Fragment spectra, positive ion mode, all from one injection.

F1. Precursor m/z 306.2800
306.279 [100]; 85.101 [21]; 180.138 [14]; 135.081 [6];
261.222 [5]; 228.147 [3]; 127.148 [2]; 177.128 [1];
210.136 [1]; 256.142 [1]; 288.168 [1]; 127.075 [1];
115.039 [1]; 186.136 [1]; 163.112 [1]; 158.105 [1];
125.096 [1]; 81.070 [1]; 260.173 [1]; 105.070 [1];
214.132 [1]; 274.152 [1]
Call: Ion C20H36NO+, likely [M+H]+ of C20H35NO; structure open. Estimated probability 0.77. Observed at 563 s.
Peaks:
m/z 85.101 C6H13+
m/z 127.148 C9H19+ (C11H17NO lost)
m/z 135.081 C9H11O+ (C11H25N lost)
m/z 177.128 C12H17O+ (C8H19N lost)
m/z 180.138 C11H18NO+ (C9H18 lost)
m/z 261.222 C18H29O+ (C2H7N lost)
m/z 306.279 C20H36NO+ precursor

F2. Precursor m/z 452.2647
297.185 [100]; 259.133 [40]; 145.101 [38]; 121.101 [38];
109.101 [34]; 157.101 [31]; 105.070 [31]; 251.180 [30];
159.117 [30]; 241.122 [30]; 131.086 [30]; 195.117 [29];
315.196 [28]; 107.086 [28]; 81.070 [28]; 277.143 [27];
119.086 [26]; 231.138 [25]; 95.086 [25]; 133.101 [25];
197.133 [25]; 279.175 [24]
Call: Ion C24H38NO7+, likely [M+NH4]+ of C24H34O7; structure open. Estimated probability 0.99. Observed at 577 s.
Peaks:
m/z 81.070 C6H9+
m/z 95.086 C7H11+
m/z 105.070 C8H9+
m/z 107.086 C8H11+
m/z 109.101 C8H13+
m/z 119.086 C9H11+
m/z 121.101 C9H13+
m/z 131.086 C10H11+
m/z 133.101 C10H13+
m/z 157.101 C12H13+
m/z 159.117 C12H15+
m/z 195.117 C15H15+
m/z 197.133 C15H17+
m/z 231.138 C15H19O2+
m/z 241.122 C16H17O2+
m/z 259.133 C16H19O3+ (C8H19NO4 lost)
m/z 277.143 C16H21O4+ (C8H17NO3 lost)
m/z 315.196 C20H27O3+ (C4H11NO4 lost)

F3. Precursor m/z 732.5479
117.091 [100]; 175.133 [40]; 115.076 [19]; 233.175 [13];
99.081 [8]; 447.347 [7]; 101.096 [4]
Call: Likely PPG (12), CC(O)COC(C)COC(C)COC(C)COC(C)COC(C)COC(C)COC(C)COC(C)COC(C)COC(C)COC(C)CO (C36H74O13, [M+NH4]+). Likely class: Organooxygen compounds. Estimated probability 0.89. Observed at 591 s.
Structure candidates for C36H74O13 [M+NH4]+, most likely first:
PPG (12), CC(O)COC(C)COC(C)COC(C)COC(C)COC(C)COC(C)COC(C)COC(C)COC(C)COC(C)COC(C)CO, p=0.89
not listed, p=0.11
Peaks:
m/z 99.081 C6H11O+
m/z 101.096 C6H13O+
m/z 115.076 C6H11O2+
m/z 117.091 C6H13O2+
m/z 175.133 C9H19O3+
m/z 233.175 C12H25O4+

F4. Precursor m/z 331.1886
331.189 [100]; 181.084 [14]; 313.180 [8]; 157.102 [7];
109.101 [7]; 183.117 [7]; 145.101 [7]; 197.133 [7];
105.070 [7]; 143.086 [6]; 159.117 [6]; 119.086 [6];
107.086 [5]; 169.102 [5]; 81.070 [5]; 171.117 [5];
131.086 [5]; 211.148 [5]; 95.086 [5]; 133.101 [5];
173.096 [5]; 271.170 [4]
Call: Ion formula probably C18H28NaO4+. Estimated probability 0.79. Observed at 582 s.
Peaks:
m/z 81.070 C6H9+
m/z 95.086 C7H11+
m/z 105.070 C8H9+
m/z 107.086 C8H11+
m/z 109.101 C8H13+
m/z 119.086 C9H11+
m/z 131.086 C10H11+
m/z 133.101 C10H13+ (C8H15NaO4 lost)
m/z 143.086 C11H11+ (C7H17NaO4 lost)
m/z 157.102 C12H13+ (C6H15NaO4 lost)
m/z 159.117 C12H15+ (C6H13NaO4 lost)
m/z 169.102 C13H13+ (C5H15NaO4 lost)
m/z 171.117 C13H15+ (C5H13NaO4 lost)
m/z 173.096 C12H13O+ (C6H15NaO3 lost)
m/z 181.084 C8H14NaO3+ (C10H14O lost)
m/z 197.133 C15H17+ (C3H11NaO4 lost)
m/z 211.148 C16H19+ (C2H9NaO4 lost)
m/z 271.170 C18H23O2+ (H5NaO2 lost)
m/z 331.189 C18H28NaO4+ precursor

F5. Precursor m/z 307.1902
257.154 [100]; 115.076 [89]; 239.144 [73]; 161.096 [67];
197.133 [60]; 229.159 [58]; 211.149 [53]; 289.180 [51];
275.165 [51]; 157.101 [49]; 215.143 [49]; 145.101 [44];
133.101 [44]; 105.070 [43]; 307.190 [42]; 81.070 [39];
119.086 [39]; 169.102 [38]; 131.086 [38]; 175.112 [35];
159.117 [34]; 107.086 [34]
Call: Ion formula probably C18H27O4+. This scan alone may not settle the call. Estimated probability 0.86. Observed at 544 s.
Peaks:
m/z 81.070 C6H9+
m/z 105.070 C8H9+
m/z 107.086 C8H11+
m/z 115.076 C6H11O2+ (C12H16O2 lost)
m/z 119.086 C9H11+ (C9H16O4 lost)
m/z 131.086 C10H11+ (C8H16O4 lost)
m/z 133.101 C10H13+ (C8H14O4 lost)
m/z 157.101 C12H13+ (C6H14O4 lost)
m/z 159.117 C12H15+ (C6H12O4 lost)
m/z 161.096 C11H13O+ (C7H14O3 lost)
m/z 175.112 C12H15O+ (C6H12O3 lost)
m/z 197.133 C15H17+ (C3H10O4 lost)
m/z 211.149 C16H19+ (C2H8O4 lost)
m/z 215.143 C15H19O+ (C3H8O3 lost)
m/z 229.159 C16H21O+ (C2H6O3 lost)
m/z 239.144 C17H19O+ (CH8O3 lost)
m/z 257.154 C17H21O2+ (CH6O2 lost)
m/z 275.165 C17H23O3+ (CH4O lost)
m/z 289.180 C18H25O3+ (H2O lost)
m/z 307.190 C18H27O4+ precursor

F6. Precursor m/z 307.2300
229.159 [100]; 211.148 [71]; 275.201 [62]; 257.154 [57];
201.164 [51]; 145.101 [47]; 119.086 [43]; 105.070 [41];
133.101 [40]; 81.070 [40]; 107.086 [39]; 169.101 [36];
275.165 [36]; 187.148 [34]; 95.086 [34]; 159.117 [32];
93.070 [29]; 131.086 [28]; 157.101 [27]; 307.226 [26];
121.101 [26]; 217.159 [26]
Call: Ion formula probably C19H31O3+. Estimated probability 0.70. Observed at 590 s.
Peaks:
m/z 81.070 C6H9+
m/z 93.070 C7H9+
m/z 95.086 C7H11+
m/z 105.070 C8H9+
m/z 107.086 C8H11+
m/z 119.086 C9H11+ (C10H20O3 lost)
m/z 121.101 C9H13+ (C10H18O3 lost)
m/z 131.086 C10H11+ (C9H20O3 lost)
m/z 133.101 C10H13+ (C9H18O3 lost)
m/z 157.101 C12H13+ (C7H18O3 lost)
m/z 159.117 C12H15+ (C7H16O3 lost)
m/z 187.148 C14H19+ (C5H12O3 lost)
m/z 201.164 C15H21+ (C4H10O3 lost)
m/z 211.148 C16H19+ (C3H12O3 lost)
m/z 217.159 C15H21O+ (C4H10O2 lost)
m/z 229.159 C16H21O+ (C3H10O2 lost)
m/z 275.201 C18H27O2+ (CH4O lost)
m/z 307.226 C19H31O3+ precursor

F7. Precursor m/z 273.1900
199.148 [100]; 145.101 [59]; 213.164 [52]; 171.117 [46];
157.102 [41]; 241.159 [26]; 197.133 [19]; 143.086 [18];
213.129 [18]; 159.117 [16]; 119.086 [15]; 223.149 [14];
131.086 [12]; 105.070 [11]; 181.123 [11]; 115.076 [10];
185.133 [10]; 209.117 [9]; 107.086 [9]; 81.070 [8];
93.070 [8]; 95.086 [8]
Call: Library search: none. No confident formula. By mass alone: 115.076 C6H11O2+, 95.086 C7H11+, 81.070 C6H9+. Observed at 537 s.

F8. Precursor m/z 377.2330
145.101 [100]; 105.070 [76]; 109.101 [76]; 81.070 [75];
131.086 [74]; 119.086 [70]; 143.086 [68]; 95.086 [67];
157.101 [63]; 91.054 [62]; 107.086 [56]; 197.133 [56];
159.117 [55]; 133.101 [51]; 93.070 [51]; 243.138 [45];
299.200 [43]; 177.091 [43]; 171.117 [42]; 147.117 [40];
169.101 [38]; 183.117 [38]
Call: Ion C22H33O5+, likely [M+H]+ of C22H32O5; structure open. Estimated probability 0.84. Observed at 571 s.
Peaks:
m/z 81.070 C6H9+
m/z 91.054 C7H7+
m/z 93.070 C7H9+
m/z 95.086 C7H11+
m/z 105.070 C8H9+
m/z 107.086 C8H11+
m/z 109.101 C8H13+
m/z 119.086 C9H11+
m/z 131.086 C10H11+
m/z 133.101 C10H13+
m/z 143.086 C11H11+
m/z 147.117 C11H15+
m/z 157.101 C12H13+
m/z 159.117 C12H15+
m/z 169.101 C13H13+
m/z 171.117 C13H15+
m/z 177.091 C11H13O2+
m/z 183.117 C14H15+ (C8H18O5 lost)
m/z 197.133 C15H17+ (C7H16O5 lost)
m/z 243.138 C16H19O2+ (C6H14O3 lost)

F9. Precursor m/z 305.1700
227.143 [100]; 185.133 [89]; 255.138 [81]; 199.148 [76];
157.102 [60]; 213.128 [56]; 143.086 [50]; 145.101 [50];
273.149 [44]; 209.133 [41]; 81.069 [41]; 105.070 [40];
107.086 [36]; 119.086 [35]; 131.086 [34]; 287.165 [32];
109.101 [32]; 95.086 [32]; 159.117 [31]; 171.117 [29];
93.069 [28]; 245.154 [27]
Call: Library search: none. No confident formula. By mass alone: 171.117 C13H15+, 159.117 C12H15+, 157.102 C12H13+, 143.086 C11H11+, 131.086 C10H11+, 119.086 C9H11+, 109.101 C8H13+, 107.086 C8H11+, 105.070 C8H9+, 95.086 C7H11+. Observed at 586 s.

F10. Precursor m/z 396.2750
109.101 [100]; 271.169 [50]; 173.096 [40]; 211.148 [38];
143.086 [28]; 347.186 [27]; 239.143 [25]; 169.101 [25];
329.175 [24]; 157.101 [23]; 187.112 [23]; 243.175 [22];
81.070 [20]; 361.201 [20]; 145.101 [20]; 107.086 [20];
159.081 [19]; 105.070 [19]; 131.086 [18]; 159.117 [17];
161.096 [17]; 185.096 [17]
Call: Ion C22H38NO5+, likely [M+NH4]+ of C22H34O5; structure open. Estimated probability 0.86. Observed at 552 s.
Peaks:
m/z 81.070 C6H9+
m/z 105.070 C8H9+
m/z 107.086 C8H11+
m/z 109.101 C8H13+
m/z 131.086 C10H11+
m/z 143.086 C11H11+
m/z 157.101 C12H13+
m/z 159.081 C11H11O+
m/z 159.117 C12H15+
m/z 161.096 C11H13O+
m/z 169.101 C13H13+
m/z 173.096 C12H13O+
m/z 185.096 C13H13O+
m/z 187.112 C13H15O+
m/z 211.148 C16H19+ (C6H19NO5 lost)

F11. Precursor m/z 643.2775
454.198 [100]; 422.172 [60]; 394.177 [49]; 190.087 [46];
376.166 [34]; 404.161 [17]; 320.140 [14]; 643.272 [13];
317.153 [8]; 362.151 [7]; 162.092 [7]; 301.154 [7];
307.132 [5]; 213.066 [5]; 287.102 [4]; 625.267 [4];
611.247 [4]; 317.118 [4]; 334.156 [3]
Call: Ion C35H39N4O8+, likely [M+H]+ of C35H38N4O8; structure open. Likely class: Tetrapyrroles and derivatives. Estimated probability 0.84. Observed at 594 s.
Peaks:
m/z 162.092 C10H12NO+
m/z 190.087 C11H12NO2+
m/z 213.066 C12H9N2O2+
m/z 301.154 C17H21N2O3+
m/z 320.140 C19H18N3O2+
m/z 362.151 C21H20N3O3+
m/z 376.166 C22H22N3O3+
m/z 394.177 C22H24N3O4+
m/z 404.161 C23H22N3O4+
m/z 422.172 C23H24N3O5+
m/z 454.198 C24H28N3O6+ (C11H11NO2 lost)
m/z 625.267 C35H37N4O7+ (H2O lost)
m/z 643.272 C35H39N4O8+ precursor

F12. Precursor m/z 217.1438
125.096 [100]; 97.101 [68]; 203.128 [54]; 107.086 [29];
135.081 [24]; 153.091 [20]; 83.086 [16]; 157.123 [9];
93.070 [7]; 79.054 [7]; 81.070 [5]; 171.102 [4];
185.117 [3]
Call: Likely Dimethyl azelate, COC(=O)CCCCCCCC(=O)OC (C11H20O4, [M+H]+). Likely class: Fatty Acyls. Estimated probability 0.71. Observed at 555 s.
Structure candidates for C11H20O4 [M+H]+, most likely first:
Dimethyl azelate, COC(=O)CCCCCCCC(=O)OC, p=0.71
10-Methoxy-10-oxodecanoic acid, COC(=O)CCCCCCCCC(=O)O, p=0.04
not listed, p=0.25
Peaks:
m/z 79.054 C6H7+ (C5H14O4 lost)
m/z 81.070 C6H9+ (C5H12O4 lost)
m/z 83.086 C6H11+ (C5H10O4 lost)
m/z 93.070 C7H9+ (C4H12O4 lost)
m/z 97.101 C7H13+ (C4H8O4 lost)
m/z 107.086 C8H11+ (C3H10O4 lost)
m/z 125.096 C8H13O+ (C3H8O3 lost)
m/z 135.081 C9H11O+ (C2H10O3 lost)
m/z 153.091 C9H13O2+ (C2H8O2 lost)
m/z 157.123 C9H17O2+ from *CCCCCCCC(=O)OC
m/z 203.128 C10H19O4+ (CH2 lost)

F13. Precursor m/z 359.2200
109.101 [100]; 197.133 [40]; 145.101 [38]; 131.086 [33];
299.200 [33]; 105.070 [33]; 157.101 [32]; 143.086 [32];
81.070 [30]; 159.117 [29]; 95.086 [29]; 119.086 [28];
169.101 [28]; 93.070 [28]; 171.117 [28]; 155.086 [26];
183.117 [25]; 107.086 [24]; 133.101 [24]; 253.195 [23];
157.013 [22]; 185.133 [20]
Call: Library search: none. Tentative formulas, best first: C20H32NaO4+ (score 0.16, explains 100%). By mass alone: 171.117 C13H15+, 169.101 C13H13+, 159.117 C12H15+, 157.101 C12H13+, 157.013 C6H5O5+, 155.086 C12H11+, 143.086 C11H11+, 133.101 C10H13+, 131.086 C10H11+, 119.086 C9H11+, 109.101 C8H13+, 107.086 C8H11+, 105.070 C8H9+, 95.086 C7H11+, 93.070 C7H9+, 81.070 C6H9+. Observed at 563 s.

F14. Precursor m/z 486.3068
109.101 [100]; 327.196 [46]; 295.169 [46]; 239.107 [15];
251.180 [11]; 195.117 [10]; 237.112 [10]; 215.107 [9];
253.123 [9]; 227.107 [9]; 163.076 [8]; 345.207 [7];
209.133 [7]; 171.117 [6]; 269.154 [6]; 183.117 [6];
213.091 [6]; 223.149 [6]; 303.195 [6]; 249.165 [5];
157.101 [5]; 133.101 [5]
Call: Ion formula probably C25H44NO8+. The call may need more than this one scan. Estimated probability 0.66. Observed at 550 s.
Peaks:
m/z 109.101 C8H13+
m/z 133.101 C10H13+
m/z 157.101 C12H13+
m/z 163.076 C10H11O2+
m/z 171.117 C13H15+
m/z 183.117 C14H15+
m/z 195.117 C15H15+
m/z 209.133 C16H17+
m/z 213.091 C14H13O2+
m/z 215.107 C14H15O2+
m/z 223.149 C17H19+
m/z 227.107 C15H15O2+
m/z 237.112 C13H17O4+
m/z 239.107 C16H15O2+
m/z 249.165 C19H21+
m/z 251.180 C19H23+
m/z 253.123 C17H17O2+

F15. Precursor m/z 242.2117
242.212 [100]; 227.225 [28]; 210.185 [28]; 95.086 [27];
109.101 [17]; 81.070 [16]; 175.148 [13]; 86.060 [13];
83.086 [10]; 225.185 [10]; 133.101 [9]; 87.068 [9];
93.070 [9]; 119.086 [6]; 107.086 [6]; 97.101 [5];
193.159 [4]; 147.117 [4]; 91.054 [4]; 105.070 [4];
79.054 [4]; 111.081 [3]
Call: Ion C14H28NO2+, likely [M+H]+ of C14H27NO2; structure open. Estimated probability 0.85. Observed at 561 s.
Structure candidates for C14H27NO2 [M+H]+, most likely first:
methyl (Z)-13-aminotridec-8-enoate, COC(=O)CCCCCCC=CCCCCN, p=0.22
14-aminotetradec-9-enoic acid, NCCCCC=CCCCCCCCC(=O)O, p=0.03
not listed, p=0.75
Peaks:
m/z 79.054 C6H7+ (C8H21NO2 lost)
m/z 81.070 C6H9+ (C8H19NO2 lost)
m/z 83.086 C6H11+ (C8H17NO2 lost)
m/z 86.060 C4H8NO+ (C10H20O lost)
m/z 91.054 C7H7+ (C7H21NO2 lost)
m/z 93.070 C7H9+ (C7H19NO2 lost)
m/z 95.086 C7H11+ (C7H17NO2 lost)
m/z 97.101 C7H13+ (C7H15NO2 lost)
m/z 105.070 C8H9+ (C6H19NO2 lost)
m/z 107.086 C8H11+ (C6H17NO2 lost)
m/z 109.101 C8H13+ (C6H15NO2 lost)
m/z 111.081 C7H11O+ (C7H17NO lost)
m/z 119.086 C9H11+ (C5H17NO2 lost)
m/z 133.101 C10H13+ (C4H15NO2 lost)
m/z 147.117 C11H15+ (C3H13NO2 lost)
m/z 175.148 C13H19+ (CH9NO2 lost)
m/z 193.159 C13H21O+ (CH7NO lost)
m/z 210.185 C13H24NO+ (CH4O lost)
m/z 225.185 C14H25O2+ (NH3 lost)
m/z 242.212 C14H28NO2+ precursor

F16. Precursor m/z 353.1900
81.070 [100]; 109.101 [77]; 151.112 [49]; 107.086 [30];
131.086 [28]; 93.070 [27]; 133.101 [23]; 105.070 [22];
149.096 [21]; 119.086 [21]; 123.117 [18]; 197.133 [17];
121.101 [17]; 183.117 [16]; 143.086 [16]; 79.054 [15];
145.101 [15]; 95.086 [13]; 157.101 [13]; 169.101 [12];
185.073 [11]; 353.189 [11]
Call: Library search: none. Tentative formulas, best first: C26H25O+ (score 0.82, explains 100%); C18H29N2O3S+ (score 0.18, explains 100%). If C26H25O+: main product ions: 197.133 C15H17+, 183.117 C14H15+, 169.101 C13H13+, 157.101 C12H13+, 151.112 C10H15O+, 149.096 C10H13O+, 143.086 C11H11+, 133.101 C10H13+, 131.086 C10H11+, 123.117 C9H15+, 121.101 C9H13+, 119.086 C9H11+, 109.101 C8H13+, 107.086 C8H11+, 105.070 C8H9+, 95.086 C7H11+, 93.070 C7H9+, 81.070 C6H9+, 79.054 C6H7+. Observed at 574 s.

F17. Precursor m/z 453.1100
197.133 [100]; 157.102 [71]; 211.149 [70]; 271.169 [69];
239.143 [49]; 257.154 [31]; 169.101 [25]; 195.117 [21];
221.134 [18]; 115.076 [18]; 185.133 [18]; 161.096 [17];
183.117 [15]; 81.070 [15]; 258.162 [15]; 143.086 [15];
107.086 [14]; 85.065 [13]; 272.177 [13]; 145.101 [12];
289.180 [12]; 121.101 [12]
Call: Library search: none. Tentative formulas, best first: C20H23Cl2N4O4+ (score 0.19, explains 100%). By mass alone: 169.101 C13H13+, 157.102 C12H13+, 143.086 C11H11+, 121.101 C9H13+, 115.076 C6H11O2+, 107.086 C8H11+, 85.065 C5H9O+, 81.070 C6H9+. Observed at 543 s.

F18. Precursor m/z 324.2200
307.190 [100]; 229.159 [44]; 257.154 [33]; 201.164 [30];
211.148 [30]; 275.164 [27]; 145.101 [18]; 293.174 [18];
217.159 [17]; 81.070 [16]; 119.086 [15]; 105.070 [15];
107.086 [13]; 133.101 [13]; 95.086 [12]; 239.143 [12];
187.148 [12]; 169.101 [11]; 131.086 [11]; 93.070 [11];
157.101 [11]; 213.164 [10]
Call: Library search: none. No confident formula. By mass alone: 133.101 C10H13+, 131.086 C10H11+, 119.086 C9H11+, 107.086 C8H11+, 105.070 C8H9+, 95.086 C7H11+, 93.070 C7H9+, 81.070 C6H9+. Observed at 589 s.

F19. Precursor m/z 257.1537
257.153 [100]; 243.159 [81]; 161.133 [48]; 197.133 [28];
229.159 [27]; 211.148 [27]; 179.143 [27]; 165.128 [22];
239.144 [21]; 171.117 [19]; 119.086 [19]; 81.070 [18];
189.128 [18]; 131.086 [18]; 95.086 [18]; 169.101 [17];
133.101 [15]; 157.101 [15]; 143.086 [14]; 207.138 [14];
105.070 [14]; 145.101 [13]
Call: The ion is C17H21O2+. Estimated probability 0.99. Observed at 575 s.
Peaks:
m/z 81.070 C6H9+ (C11H12O2 lost)
m/z 95.086 C7H11+ (C10H10O2 lost)
m/z 105.070 C8H9+ (C9H12O2 lost)
m/z 119.086 C9H11+ (C8H10O2 lost)
m/z 131.086 C10H11+ (C7H10O2 lost)
m/z 133.101 C10H13+ (C7H8O2 lost)
m/z 143.086 C11H11+ (C6H10O2 lost)
m/z 157.101 C12H13+ (C5H8O2 lost)
m/z 161.133 C12H17+ (C5H4O2 lost)
m/z 165.128 C11H17O+ (C6H4O lost)
m/z 169.101 C13H13+ (C4H8O2 lost)
m/z 171.117 C13H15+ (C4H6O2 lost)
m/z 189.128 C13H17O+ (C4H4O lost)
m/z 197.133 C15H17+ (C2H4O2 lost)
m/z 207.138 C13H19O2+ (C4H2 lost)
m/z 211.148 C16H19+ (CH2O2 lost)
m/z 229.159 C16H21O+ (CO lost)
m/z 239.144 C17H19O+ (H2O lost)
m/z 257.153 C17H21O2+ precursor

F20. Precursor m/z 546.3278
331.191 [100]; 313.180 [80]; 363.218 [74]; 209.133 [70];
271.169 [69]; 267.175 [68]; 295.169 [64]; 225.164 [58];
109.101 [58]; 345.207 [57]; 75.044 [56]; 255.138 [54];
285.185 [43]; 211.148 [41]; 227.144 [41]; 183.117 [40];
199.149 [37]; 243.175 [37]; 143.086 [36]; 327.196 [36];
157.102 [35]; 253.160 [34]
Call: Ion C27H48NO10+, likely [M+NH4]+ of C27H44O10; structure open. Estimated probability 0.81. Observed at 546 s.
Peaks:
m/z 75.044 C3H7O2+
m/z 109.101 C8H13+
m/z 143.086 C11H11+
m/z 157.102 C12H13+
m/z 183.117 C14H15+
m/z 199.149 C15H19+
m/z 209.133 C16H17+
m/z 211.148 C16H19+
m/z 225.164 C17H21+
m/z 227.144 C16H19O+
m/z 243.175 C17H23O+
m/z 255.138 C17H19O2+
m/z 267.175 C19H23O+
m/z 271.169 C18H23O2+
m/z 285.185 C19H25O2+
m/z 295.169 C20H23O2+

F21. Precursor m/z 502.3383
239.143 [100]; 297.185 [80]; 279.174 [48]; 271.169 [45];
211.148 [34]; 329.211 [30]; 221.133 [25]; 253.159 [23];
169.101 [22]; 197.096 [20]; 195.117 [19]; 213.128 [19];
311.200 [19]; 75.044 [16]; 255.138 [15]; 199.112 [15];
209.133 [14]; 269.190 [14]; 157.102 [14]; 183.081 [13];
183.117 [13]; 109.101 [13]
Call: Ion C26H48NO8+, likely [M+NH4]+ of C26H44O8; structure open. This scan alone may not settle the call. Estimated probability 0.90. Observed at 587 s.
Peaks:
m/z 75.044 C3H7O2+
m/z 109.101 C8H13+
m/z 157.102 C12H13+
m/z 169.101 C13H13+
m/z 183.081 C13H11O+
m/z 183.117 C14H15+
m/z 195.117 C15H15+
m/z 197.096 C14H13O+
m/z 199.112 C14H15O+
m/z 209.133 C16H17+
m/z 211.148 C16H19+
m/z 213.128 C15H17O+
m/z 221.133 C17H17+
m/z 239.143 C17H19O+
m/z 253.159 C18H21O+
m/z 255.138 C17H19O2+
m/z 269.190 C19H25O+
m/z 271.169 C18H23O2+

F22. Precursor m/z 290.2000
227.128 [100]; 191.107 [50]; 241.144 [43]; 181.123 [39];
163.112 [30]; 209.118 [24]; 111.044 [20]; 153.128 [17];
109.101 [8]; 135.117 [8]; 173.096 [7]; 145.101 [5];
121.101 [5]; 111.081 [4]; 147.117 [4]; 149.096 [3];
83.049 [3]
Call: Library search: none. No confident formula. By mass alone: 153.128 C10H17O+, 109.101 C8H13+. Observed at 548 s.

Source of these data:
Source given for the study: environmental samples
Mass spectrometer: Q Exactive
Extract: solid-phase extraction (PPL)
Material: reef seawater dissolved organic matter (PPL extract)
Setting: coral reef, Moorea
Dataset: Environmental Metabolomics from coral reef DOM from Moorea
